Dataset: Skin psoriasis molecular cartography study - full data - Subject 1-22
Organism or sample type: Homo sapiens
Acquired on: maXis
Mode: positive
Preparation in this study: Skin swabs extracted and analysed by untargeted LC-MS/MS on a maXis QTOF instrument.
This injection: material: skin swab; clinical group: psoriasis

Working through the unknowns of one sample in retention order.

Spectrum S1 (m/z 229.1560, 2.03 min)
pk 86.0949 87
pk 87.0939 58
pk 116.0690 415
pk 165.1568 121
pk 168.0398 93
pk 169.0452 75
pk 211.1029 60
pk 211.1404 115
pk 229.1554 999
Best ion formula, uncertain: C11H21N2O3+. A better scan would help confirm this.

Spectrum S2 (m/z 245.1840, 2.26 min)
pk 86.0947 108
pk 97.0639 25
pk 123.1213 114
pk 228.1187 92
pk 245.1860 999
Best ion formula, uncertain: C12H25N2O3+. A better scan would help confirm this.

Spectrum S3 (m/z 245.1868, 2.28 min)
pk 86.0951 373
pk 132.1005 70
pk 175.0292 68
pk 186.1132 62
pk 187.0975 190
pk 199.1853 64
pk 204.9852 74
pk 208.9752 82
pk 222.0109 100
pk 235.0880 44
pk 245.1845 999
Assigned ions: 132.1005 C6H14NO2+, 86.0951 C5H12N+. C12H25N2O3+; most likely C12H24N2O3 as [M+H]+. No structure assigned.

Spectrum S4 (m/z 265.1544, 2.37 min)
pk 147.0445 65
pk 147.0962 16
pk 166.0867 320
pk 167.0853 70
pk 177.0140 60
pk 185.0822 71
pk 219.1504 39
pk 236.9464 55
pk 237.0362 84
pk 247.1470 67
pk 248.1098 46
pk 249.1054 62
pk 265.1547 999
Fragment formulas: 167.0853 C13H11+, 166.0867 C9H12NO2+, 147.0445 C9H7O2+. C14H21N2O3+; most likely C14H20N2O3 as [M+H]+. No structure assigned. Confidence 0.82.

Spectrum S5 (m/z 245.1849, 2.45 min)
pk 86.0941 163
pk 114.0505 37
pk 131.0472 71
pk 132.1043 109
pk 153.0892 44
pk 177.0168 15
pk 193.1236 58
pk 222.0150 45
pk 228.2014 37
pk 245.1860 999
Composition C12H25N2O3+; not identified further. A better scan would help confirm this.

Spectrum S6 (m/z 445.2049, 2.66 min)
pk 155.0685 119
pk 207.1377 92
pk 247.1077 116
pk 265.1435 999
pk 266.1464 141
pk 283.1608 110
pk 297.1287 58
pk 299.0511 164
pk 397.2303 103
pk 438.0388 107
C21H33O10+; most likely C21H32O10 as [M+H]+. No structure assigned. A better scan would help confirm this. Confidence 0.88.
Structure candidates for C21H32O10 [M+H]+, most likely first: dihydrophaseic acid 4-O-glucoside, CC(C=CC1(O)C2(C)COC1(C)CC(OC1OC(CO)C(O)C(O)C1O)C2)=CC(=O)O: 0.17; other: 0.83

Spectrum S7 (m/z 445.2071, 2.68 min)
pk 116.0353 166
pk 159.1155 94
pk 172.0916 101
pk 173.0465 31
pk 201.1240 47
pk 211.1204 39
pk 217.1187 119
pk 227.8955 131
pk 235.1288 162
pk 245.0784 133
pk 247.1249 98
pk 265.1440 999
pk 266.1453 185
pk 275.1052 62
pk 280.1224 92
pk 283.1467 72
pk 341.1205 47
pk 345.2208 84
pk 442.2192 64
Fragment formulas: 341.1205 C16H21O8+, 265.1440 C15H21O4+, 159.1155 C12H15+. Likely dihydrophaseic acid 4-O-glucoside, CC(C=CC1(O)C2(C)COC1(C)CC(OC1OC(CO)C(O)C(O)C1O)C2)=CC(=O)O or a close isomer (C21H32O10, [M+H]+). Confidence 0.72.
Structure candidates for C21H32O10 [M+H]+, most likely first: dihydrophaseic acid 4-O-glucoside, CC(C=CC1(O)C2(C)COC1(C)CC(OC1OC(CO)C(O)C(O)C1O)C2)=CC(=O)O: 0.72; other: 0.28

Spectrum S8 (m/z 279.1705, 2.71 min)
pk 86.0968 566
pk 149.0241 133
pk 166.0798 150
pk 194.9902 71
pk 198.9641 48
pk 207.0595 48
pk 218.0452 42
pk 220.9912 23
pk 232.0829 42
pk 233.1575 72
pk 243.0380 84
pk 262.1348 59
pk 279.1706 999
Fragments: 149.0241 C8H5O3+, 86.0968 C5H12N+. C15H23N2O3+; most likely C15H22N2O3 as [M+H]+. No structure assigned. Confidence 0.79.
Structure candidates for C15H22N2O3 [M+H]+, most likely first: tolycaine, CCN(CC)CC(=O)Nc1c(C)cccc1C(=O)OC: 0.30; H-Leu-Phe-OH, CC(C)CC(N)C(=O)NC(Cc1ccccc1)C(=O)O: 0.06; other: 0.64

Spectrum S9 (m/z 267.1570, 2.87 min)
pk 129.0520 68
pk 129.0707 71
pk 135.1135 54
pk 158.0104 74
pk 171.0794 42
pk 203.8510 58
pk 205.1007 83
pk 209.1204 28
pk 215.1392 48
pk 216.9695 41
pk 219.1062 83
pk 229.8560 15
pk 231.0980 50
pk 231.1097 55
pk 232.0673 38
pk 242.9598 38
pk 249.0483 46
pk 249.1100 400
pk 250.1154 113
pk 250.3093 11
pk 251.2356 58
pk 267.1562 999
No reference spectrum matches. Formula: undetermined. Losses from the precursor: C5H8O4 to 135.1135.

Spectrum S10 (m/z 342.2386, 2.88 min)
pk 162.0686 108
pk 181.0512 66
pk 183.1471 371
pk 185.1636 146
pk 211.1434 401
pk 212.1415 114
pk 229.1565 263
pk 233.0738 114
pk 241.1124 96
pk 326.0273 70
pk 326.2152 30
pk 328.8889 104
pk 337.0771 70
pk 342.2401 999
Peaks explained: 211.1434 C11H19N2O2+, 185.1636 C10H21N2O+. [M+H]+ of C17H31N3O4; a weak lead is diprotin A, CCC(C)C(N)C(=O)N1CCCC1C(=O)NC(C(=O)O)C(C)CC or something close to it. Confidence 0.53.
Structure candidates for C17H31N3O4 [M+H]+, most likely first: diprotin A, CCC(C)C(N)C(=O)N1CCCC1C(=O)NC(C(=O)O)C(C)CC: 0.38; Ile-Pro-Leu, CCC(C)C(N)C(=O)N1CCCC1C(=O)NC(CC(C)C)C(=O)O: 0.05; Leu-Pro-Ile, CCC(C)C(NC(=O)C1CCCN1C(=O)C(N)CC(C)C)C(=O)O: 0.04; other: 0.53

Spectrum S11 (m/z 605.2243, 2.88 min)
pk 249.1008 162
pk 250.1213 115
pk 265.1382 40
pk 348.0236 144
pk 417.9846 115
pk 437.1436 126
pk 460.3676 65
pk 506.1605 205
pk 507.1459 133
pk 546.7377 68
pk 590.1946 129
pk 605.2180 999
Best ion formula, uncertain: C28H38NaO13+. A better scan would help confirm this.

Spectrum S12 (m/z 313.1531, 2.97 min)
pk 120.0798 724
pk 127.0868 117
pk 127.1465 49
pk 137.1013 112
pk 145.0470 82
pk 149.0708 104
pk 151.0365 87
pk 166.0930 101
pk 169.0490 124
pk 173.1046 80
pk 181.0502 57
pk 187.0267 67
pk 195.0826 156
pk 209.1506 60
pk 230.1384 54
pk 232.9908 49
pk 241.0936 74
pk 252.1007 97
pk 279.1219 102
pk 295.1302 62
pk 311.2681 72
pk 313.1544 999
[M+H]+ of C18H20N2O3; a weak lead is Phe-Phe, NC(Cc1ccccc1)C(=O)NC(Cc1ccccc1)C(=O)O or something close to it. A better scan would help confirm this. Confidence 0.57.
Structure candidates for C18H20N2O3 [M+H]+, most likely first: Phe-Phe, NC(Cc1ccccc1)C(=O)NC(Cc1ccccc1)C(=O)O: 0.57; Cc1ccc(NC(=O)NC(Cc2ccccc2)C(=O)O)cc1C: 0.05; Cc1cccc(NC(=O)NC(Cc2ccccc2)C(=O)O)c1C: 0.03; other: 0.35

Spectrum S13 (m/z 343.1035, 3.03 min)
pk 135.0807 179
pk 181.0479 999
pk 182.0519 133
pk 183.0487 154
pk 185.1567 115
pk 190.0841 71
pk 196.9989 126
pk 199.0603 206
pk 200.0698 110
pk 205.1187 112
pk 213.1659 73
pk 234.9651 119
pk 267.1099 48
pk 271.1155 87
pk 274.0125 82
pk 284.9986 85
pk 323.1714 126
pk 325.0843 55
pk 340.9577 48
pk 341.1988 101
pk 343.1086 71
Best ion formula, uncertain: C15H19O9+. A better scan would help confirm this.

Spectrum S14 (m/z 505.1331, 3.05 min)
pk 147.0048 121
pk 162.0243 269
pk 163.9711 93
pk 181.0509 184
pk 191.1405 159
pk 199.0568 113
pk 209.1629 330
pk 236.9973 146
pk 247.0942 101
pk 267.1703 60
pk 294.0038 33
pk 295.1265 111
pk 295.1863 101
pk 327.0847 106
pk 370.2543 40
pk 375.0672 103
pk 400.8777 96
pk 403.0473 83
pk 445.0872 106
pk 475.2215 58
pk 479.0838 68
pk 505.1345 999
Best ion formula, uncertain: C22H26NaO12+. A better scan would help confirm this.

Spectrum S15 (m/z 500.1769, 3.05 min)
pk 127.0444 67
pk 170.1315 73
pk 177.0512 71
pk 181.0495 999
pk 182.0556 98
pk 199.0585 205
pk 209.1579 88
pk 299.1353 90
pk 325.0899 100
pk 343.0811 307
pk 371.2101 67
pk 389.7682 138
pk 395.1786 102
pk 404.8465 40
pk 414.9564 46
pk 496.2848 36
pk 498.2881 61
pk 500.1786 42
Fragment formulas: 325.0899 C15H17O8+, 299.1353 C11H23O9+, 199.0585 C9H11O5+, 181.0495 C9H9O4+. C22H30NO12+; most likely C22H26O12 as [M+NH4]+. No structure assigned. Confidence 0.72.
Structure candidates for C22H26O12 [M+NH4]+, most likely first: 4-Hydroxy-2-methoxyphenol 1-O-(6-O-syringoyl)glucoside, COc1cc(O)ccc1OC1OC(COC(=O)c2cc(OC)c(O)c(OC)c2)C(O)C(O)C1O: 0.35; COc1cc(OC2OC(COC(=O)c3cc(OC)c(O)c(OC)c3)C(O)C(O)C2O)ccc1O: 0.05; COc1ccc(OC2OC(COC(=O)c3cc(OC)c(O)c(OC)c3)C(O)C(O)C2O)c(O)c1: 0.04; other: 0.56

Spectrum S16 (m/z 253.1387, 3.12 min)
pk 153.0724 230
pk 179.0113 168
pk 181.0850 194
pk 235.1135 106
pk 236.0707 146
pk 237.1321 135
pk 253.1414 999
Best ion formula, uncertain: C12H22NaO4+. A better scan would help confirm this.

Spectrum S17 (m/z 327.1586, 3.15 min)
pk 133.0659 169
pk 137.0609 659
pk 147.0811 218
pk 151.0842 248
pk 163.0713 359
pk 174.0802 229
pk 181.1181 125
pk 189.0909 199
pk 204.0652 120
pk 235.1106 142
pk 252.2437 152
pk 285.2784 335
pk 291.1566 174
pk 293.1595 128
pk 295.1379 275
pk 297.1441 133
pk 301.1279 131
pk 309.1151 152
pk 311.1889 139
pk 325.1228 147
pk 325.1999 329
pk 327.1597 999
Fragment formulas: 189.0909 C12H13O2+, 147.0811 C10H11O+, 133.0659 C9H9O+. C20H23O4+; most likely C20H22O4 as [M+H]+. No structure assigned. Some main peaks are unassigned, so the spectrum may be mixed.

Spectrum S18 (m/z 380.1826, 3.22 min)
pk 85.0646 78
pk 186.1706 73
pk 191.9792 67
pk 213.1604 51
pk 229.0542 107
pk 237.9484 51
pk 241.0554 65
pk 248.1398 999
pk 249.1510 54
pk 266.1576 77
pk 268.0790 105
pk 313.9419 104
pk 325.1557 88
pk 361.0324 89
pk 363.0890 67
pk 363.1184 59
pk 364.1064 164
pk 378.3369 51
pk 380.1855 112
Best ion formula, uncertain: C23H26NO4+. A better scan would help confirm this. Confidence 0.67.

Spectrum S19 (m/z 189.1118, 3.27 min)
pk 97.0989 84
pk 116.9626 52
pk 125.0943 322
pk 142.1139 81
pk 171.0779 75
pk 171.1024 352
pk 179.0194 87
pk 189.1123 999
C9H17O4+; most likely C9H16O4 as [M+H]+. No structure assigned.

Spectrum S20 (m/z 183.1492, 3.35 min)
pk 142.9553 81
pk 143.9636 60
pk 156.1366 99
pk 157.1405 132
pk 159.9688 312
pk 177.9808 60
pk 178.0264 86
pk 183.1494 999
Composition C10H19N2O+; not identified further. A better scan would help confirm this.

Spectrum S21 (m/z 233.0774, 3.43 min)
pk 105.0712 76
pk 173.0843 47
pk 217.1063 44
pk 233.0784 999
Best ion formula, uncertain: C11H14NaO4+. A better scan would help confirm this.

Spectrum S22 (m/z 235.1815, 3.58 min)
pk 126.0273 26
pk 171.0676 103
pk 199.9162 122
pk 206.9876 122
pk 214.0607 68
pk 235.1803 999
Best ion formula, uncertain: C14H23N2O+. A better scan would help confirm this.
